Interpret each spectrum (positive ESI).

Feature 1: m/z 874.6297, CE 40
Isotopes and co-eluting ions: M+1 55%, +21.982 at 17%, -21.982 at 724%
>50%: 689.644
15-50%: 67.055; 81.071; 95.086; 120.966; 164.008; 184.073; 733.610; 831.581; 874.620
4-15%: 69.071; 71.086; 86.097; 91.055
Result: Best ion formula, uncertain: C51H89NO8P+. Estimated probability 0.51. RT = 853 s.
Annotated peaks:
  831.581 = C48H82NO8P+•
  689.644 = C45H85O4+
  95.086 = C7H11+
  91.055 = C7H7+
  86.097 = C5H12N+
  81.071 = C6H9+
  71.086 = C5H11+
  69.071 = C5H9+
  67.055 = C5H7+

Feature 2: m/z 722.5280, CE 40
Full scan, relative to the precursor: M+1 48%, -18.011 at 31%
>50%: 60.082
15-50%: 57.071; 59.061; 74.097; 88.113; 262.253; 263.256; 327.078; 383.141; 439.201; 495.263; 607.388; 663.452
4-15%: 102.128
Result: By mass alone: 102.128 C6H16N+, 88.113 C5H14N+, 74.097 C4H12N+, 60.082 C3H10N+, 59.061 C2H7N2+, 57.071 C4H9+. RT = 854 s

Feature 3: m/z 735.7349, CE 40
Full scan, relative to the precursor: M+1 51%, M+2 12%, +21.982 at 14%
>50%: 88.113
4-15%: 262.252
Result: By mass alone: 88.113 C5H14N+. Tentative formulas, best first: C47H95N2O3+, score 0.23. RT = 854 s

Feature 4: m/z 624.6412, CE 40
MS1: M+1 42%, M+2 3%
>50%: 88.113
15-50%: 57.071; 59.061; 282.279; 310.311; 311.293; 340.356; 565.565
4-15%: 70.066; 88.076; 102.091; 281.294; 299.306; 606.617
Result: By mass alone: 88.113 C5H14N+, 88.076 C4H10NO+, 70.066 C4H8N+, 59.061 C2H7N2+, 57.071 C4H9+. RT = 855 s

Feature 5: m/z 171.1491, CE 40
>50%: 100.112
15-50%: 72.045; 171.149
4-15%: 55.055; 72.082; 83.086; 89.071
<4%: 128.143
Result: Ion C9H19N2O+, likely [M+H]+ of C9H18N2O; structure open. Estimated probability 0.89. The spectrum may be mixed. RT = 857 s.
Annotated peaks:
  171.149 = C9H19N2O+ (precursor)
  100.112 = C6H14N+ (C3H5NO lost)
  89.071 = C3H9N2O+ (C6H10 lost)
  83.086 = C6H11+ (C3H8N2O lost)
  72.082 = C4H10N+ (C5H9NO lost)
  72.045 = C3H6NO+ (C6H13N lost)
  55.055 = C4H7+

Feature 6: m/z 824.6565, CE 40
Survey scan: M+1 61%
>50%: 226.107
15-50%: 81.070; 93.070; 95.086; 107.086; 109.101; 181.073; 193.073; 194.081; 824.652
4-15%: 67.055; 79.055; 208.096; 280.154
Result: By mass alone: 109.101 C8H13+, 107.086 C8H11+, 95.086 C7H11+, 93.070 C7H9+, 81.070 C6H9+, 79.055 C6H7+, 67.055 C5H7+. RT = 858 s

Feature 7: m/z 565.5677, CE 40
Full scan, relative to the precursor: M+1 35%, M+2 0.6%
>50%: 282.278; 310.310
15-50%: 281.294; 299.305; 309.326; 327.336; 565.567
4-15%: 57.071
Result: [M+H]+ of C36H72N2O2; probably N-[2-(hexadecanoylamino)ethyl]octadecanamide, CCCCCCCCCCCCCCCCCC(=O)NCCNC(=O)CCCCCCCCCCCCCCC or a near isomer. Class: Fatty Acyls. Estimated probability 0.73. RT = 858 s.
Annotated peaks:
  565.567 = C36H73N2O2+ (precursor)
  327.336 = C20H43N2O+
  310.310 = C20H40NO+
  309.326 = C20H41N2+
  299.305 = C18H39N2O+
  282.278 = C18H36NO+
  281.294 = C18H37N2+
  57.071 = C4H9+
Ranked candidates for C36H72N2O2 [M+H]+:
  73% N-[2-(hexadecanoylamino)ethyl]octadecanamide, CCCCCCCCCCCCCCCCCC(=O)NCCNC(=O)CCCCCCCCCCCCCCC
  27% none of these

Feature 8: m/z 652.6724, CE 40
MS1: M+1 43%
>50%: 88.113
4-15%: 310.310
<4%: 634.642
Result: By mass alone: 88.113 C5H14N+. Tentative formulas, best first: C46H86N+, score 0.53. RT = 859 s

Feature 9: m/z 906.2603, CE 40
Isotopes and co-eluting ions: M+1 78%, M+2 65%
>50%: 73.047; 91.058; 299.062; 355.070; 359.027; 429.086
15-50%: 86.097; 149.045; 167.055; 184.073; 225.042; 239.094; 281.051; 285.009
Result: By mass alone: 86.097 C5H12N+. RT = 859 s

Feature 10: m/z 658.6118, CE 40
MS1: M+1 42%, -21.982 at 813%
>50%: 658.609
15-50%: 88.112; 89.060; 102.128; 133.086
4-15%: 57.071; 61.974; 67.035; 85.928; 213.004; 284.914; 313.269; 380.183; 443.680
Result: A weak lead: Cer 41:1;O2, C41H81NO3, [M+Na]+. Another ion of the same compound would help confirm this. Estimated probability 0.58. RT = 861 s.
Annotated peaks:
  658.609 = C41H81NNaO3+ (precursor)
  102.128 = C6H16N+
  88.112 = C5H14N+
  57.071 = C4H9+

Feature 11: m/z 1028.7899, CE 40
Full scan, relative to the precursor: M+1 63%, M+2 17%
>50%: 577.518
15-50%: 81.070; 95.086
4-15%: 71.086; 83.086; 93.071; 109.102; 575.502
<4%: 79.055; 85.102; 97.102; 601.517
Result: By mass alone: 109.102 C8H13+, 95.086 C7H11+, 83.086 C6H11+, 81.070 C6H9+. RT = 864 s

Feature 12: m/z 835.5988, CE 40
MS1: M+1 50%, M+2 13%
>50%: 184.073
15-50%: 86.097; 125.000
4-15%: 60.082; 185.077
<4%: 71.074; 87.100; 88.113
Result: Likely the lipid PC 40:6 (C48H84NO8P, [M+H]+). What was isolated is the M+1 isotope of that ion. Estimated probability 0.84. RT = 866 s

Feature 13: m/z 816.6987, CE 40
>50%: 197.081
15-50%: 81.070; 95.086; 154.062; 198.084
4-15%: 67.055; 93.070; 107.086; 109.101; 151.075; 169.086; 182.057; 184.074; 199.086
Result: Best ion formula, uncertain: C47H96N2O6P+. What was isolated is the M+1 isotope of that ion. The spectrum may be mixed. RT = 866 s

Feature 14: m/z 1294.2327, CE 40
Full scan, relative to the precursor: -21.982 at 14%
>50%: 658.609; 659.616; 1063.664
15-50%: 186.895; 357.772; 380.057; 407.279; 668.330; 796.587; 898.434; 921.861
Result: Best ion formula, uncertain: C82H162N2NaO6+. Another ion of the same compound would help confirm this. Some main peaks are unassigned, so the spectrum may be mixed. RT = 867 s

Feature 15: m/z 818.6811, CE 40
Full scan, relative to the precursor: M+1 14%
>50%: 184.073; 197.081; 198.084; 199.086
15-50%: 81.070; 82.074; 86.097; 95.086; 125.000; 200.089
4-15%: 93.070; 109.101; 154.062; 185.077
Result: By mass alone: 109.101 C8H13+, 95.086 C7H11+, 93.070 C7H9+, 86.097 C5H12N+, 81.070 C6H9+. RT = 868 s

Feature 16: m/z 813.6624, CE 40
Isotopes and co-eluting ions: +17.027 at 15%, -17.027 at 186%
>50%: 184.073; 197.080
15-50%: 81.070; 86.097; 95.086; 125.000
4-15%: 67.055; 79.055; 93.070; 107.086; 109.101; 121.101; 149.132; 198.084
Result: By mass alone: 121.101 C9H13+, 109.101 C8H13+, 107.086 C8H11+, 95.086 C7H11+, 93.070 C7H9+, 86.097 C5H12N+, 81.070 C6H9+, 79.055 C6H7+, 67.055 C5H7+. RT = 868 s

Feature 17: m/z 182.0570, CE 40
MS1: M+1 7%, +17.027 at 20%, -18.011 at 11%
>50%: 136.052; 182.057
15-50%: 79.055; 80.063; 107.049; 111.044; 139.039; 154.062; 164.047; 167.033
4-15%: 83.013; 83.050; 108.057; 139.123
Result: Ion C7H8N3O3+, likely [M+H]+ of C7H7N3O3; structure open. Estimated probability 0.84. RT = 868 s.
Annotated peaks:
  182.057 = C7H8N3O3+ (precursor)
  167.033 = C6H5N3O3+•
  164.047 = C7H6N3O2+ (H2O lost)
  154.062 = C6H8N3O2+ (CO lost)
  136.052 = C6H6N3O+ (CH2O2 lost)
  111.044 = C6H7O2+ (CHN3O lost)
  83.050 = C5H7O+ (C2HN3O2 lost)
  83.013 = C4H3O2+ (C3H5N3O lost)
  79.055 = C6H7+

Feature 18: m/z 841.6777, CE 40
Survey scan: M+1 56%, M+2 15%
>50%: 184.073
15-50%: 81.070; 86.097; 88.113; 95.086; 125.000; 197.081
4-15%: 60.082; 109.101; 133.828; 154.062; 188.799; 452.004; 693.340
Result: By mass alone: 109.101 C8H13+, 95.086 C7H11+, 88.113 C5H14N+, 86.097 C5H12N+, 81.070 C6H9+, 60.082 C3H10N+. RT = 868 s

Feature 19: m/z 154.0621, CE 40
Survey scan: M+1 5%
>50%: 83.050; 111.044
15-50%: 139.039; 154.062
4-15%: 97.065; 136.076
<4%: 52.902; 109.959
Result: Ion C6H8N3O2+, likely [M+H]+ of C6H7N3O2; structure open. RT = 868 s

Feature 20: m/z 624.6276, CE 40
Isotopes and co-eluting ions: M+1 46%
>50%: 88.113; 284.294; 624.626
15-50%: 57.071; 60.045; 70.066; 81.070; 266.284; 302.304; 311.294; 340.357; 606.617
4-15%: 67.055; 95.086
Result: Likely the lipid Cer 40:0;O2 (C40H81NO3, [M+H]+). A better scan would help confirm this. Estimated probability 0.86. RT = 869 s.
Annotated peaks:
  624.626 = C40H82NO3+ (precursor)
  606.617 = C40H80NO2+ (H2O lost)
  340.357 = C22H46NO+
  311.294 = C20H39O2+
  302.304 = C18H40NO2+
  284.294 = C18H38NO+
  266.284 = C18H36N+
  95.086 = C7H11+
  88.113 = C5H14N+
  81.070 = C6H9+
  70.066 = C4H8N+
  67.055 = C5H7+
  60.045 = C2H6NO+
  57.071 = C4H9+

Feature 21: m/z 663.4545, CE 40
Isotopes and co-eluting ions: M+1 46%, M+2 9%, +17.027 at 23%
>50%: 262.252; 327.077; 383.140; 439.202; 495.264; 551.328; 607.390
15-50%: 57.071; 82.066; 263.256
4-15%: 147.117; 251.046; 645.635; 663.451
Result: By mass alone: 147.117 C11H15+, 82.066 C5H8N+, 57.071 C4H9+. RT = 870 s

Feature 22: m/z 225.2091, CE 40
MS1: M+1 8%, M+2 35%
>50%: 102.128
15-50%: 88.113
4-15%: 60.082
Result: By mass alone: 102.128 C6H16N+, 88.113 C5H14N+, 60.082 C3H10N+. RT = 870 s

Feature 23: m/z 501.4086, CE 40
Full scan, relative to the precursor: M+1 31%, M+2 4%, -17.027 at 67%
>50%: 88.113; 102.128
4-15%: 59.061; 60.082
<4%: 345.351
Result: By mass alone: 102.128 C6H16N+, 88.113 C5H14N+, 60.082 C3H10N+, 59.061 C2H7N2+. Tentative formulas, best first: C28H57N2O3S+, score 0.39. RT = 870 s

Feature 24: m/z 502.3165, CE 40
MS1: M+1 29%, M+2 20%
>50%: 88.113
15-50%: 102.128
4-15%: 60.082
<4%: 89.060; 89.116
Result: Best ion formula, uncertain: C29H44NO6+. The call may need more than this one scan. Estimated probability 0.67. RT = 870 s

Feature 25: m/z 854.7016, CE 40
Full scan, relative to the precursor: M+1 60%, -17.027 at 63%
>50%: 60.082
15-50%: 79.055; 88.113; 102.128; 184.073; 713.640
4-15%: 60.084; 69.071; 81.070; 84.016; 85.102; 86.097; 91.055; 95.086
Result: By mass alone: 102.128 C6H16N+, 95.086 C7H11+, 91.055 C7H7+, 88.113 C5H14N+, 86.097 C5H12N+, 85.102 C6H13+, 81.070 C6H9+, 79.055 C6H7+, 69.071 C5H9+, 60.082 C3H10N+. RT = 870 s

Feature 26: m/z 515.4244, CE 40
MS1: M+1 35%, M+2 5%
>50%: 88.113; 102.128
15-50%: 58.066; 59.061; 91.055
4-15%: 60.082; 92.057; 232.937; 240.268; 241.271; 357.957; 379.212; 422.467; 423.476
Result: By mass alone: 102.128 C6H16N+, 91.055 C7H7+, 88.113 C5H14N+, 60.082 C3H10N+, 59.061 C2H7N2+, 58.066 C3H8N+. Tentative formulas, best first: C29H59N2O3S+, score 0.20. RT = 871 s

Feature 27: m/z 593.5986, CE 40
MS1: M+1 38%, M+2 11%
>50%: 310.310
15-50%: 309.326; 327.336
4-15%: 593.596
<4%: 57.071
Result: [M+H]+ of C38H76N2O2; probably CCCCCCCCCCCCCCCCCC(=O)NCCNC(=O)CCCCCCCCCCCCCCCCC or a near isomer. Class: Fatty Acyls. Estimated probability 0.74. RT = 871 s.
Annotated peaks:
  593.596 = C38H77N2O2+ (precursor)
  327.336 = C20H43N2O+
  310.310 = C20H40NO+
  309.326 = C20H41N2+
Ranked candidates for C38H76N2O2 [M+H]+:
  74% CCCCCCCCCCCCCCCCCC(=O)NCCNC(=O)CCCCCCCCCCCCCCCCC
  26% none of these

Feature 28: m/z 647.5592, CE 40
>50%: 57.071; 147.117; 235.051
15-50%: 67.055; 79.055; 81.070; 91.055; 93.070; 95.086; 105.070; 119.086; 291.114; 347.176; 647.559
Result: Best ion formula, uncertain: C39H76NaO5+. The spectrum may be mixed. RT = 872 s.
Annotated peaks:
  647.559 = C39H76NaO5+ (precursor)
  147.117 = C11H15+
  119.086 = C9H11+
  105.070 = C8H9+
  95.086 = C7H11+
  93.070 = C7H9+
  91.055 = C7H7+
  81.070 = C6H9+
  79.055 = C6H7+
  67.055 = C5H7+
  57.071 = C4H9+

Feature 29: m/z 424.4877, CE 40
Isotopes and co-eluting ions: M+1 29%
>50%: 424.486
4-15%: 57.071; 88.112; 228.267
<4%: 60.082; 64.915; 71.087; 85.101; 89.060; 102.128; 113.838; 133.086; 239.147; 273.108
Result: Ion formula C29H62N+; adduct and structure open. Class: Organonitrogen compounds. A better scan would help confirm this. Estimated probability 0.97. RT = 872 s.
Annotated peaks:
  424.486 = C29H62N+ (precursor)
  102.128 = C6H16N+
  88.112 = C5H14N+
  85.101 = C6H13+
  71.087 = C5H11+
  60.082 = C3H10N+
  57.071 = C4H9+
Ranked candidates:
  9% N-methyl-N-tetradecyltetradecan-1-amine, CCCCCCCCCCCCCCN(C)CCCCCCCCCCCCCC as [M+H]+
  6% butyl-didodecyl-methylazanium, CCCCCCCCCCCC[N+](C)(CCCC)CCCCCCCCCCCC as [M]+
  4% CCCCCCCCCCCCCC[N+](C)(CCCC)CCCCCCCCCC as [M]+ (in silico)
  4% dimethyl-tetradecyl-tridecylazanium, CCCCCCCCCCCCCC[N+](C)(C)CCCCCCCCCCCCC as [M]+
  77% none of these

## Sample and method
Source: Mus musculus
Instrument: Thermo Q Exactive Plus Orbitrap
Treatment: transverse aortic constriction
Method: positive ion mode, reversed phase C18
Time: 2 weeks post-surgery
Genotype: Fgf21 floxed control (wild type)
Material: heart
Run details: surgery: TAC
Study: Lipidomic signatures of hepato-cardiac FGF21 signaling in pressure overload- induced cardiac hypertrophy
